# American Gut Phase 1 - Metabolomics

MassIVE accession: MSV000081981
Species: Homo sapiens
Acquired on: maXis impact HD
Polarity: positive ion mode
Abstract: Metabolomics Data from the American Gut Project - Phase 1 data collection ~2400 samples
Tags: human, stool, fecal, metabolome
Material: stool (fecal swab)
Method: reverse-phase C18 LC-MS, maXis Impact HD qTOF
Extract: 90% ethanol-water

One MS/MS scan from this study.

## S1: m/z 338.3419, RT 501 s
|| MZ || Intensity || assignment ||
|| 338.342 || 100 || C22H44NO+ precursor ||
|| 321.315 || 20 || C22H41O+ ||
|| 83.085 || 7 || C6H11+ ||
|| 97.101 || 7 || C7H13+ ||
|| 111.116 || 6 || C8H15+ ||
|| 322.318 || 5 ||  ||
|| 303.302 || 5 || C22H39+ ||
|| 95.085 || 5 || C7H11+ ||
|| 149.131 || 5 || C11H17+ ||
|| 135.117 || 4 || C10H15+ ||
|| 114.090 || 3 || C6H12NO+ ||
|| 123.116 || 3 || C9H15+ ||
|| 97.065 || 3 || C6H9O+ ||
|| 100.076 || 3 || C5H10NO+ ||
|| 254.245 || 3 ||  ||
|| 121.101 || 3 || C9H13+ ||
|| 107.083 || 2 ||  ||
|| 85.103 || 2 ||  ||
|| 156.137 || 2 ||  ||
|| 163.151 || 2 ||  ||
|| 185.170 || 2 ||  ||
|| 109.100 || 2 || C8H13+ ||
|| 177.165 || 2 ||  ||
|| 93.071 || 2 || C7H9+ ||
|| 125.132 || 2 || C9H17+ ||
|| 124.122 || 2 ||  ||
|| 142.122 || 2 || C8H16NO+ ||
|| 122.100 || 2 ||  ||
|| 85.081 || 1 ||  ||
|| 170.155 || 1 ||  ||
|| 139.112 || 1 || C9H15O+ ||
|| 86.061 || 1 || C4H8NO+ ||
|| 111.080 || 1 || C7H11O+ ||
|| 137.136 || 1 ||  ||
|| 268.273 || 1 ||  ||
|| 98.107 || 1 ||  ||
-> C22H44NO+; most likely C22H43NO as [M+H]+. No structure assigned. Estimated probability 0.91.
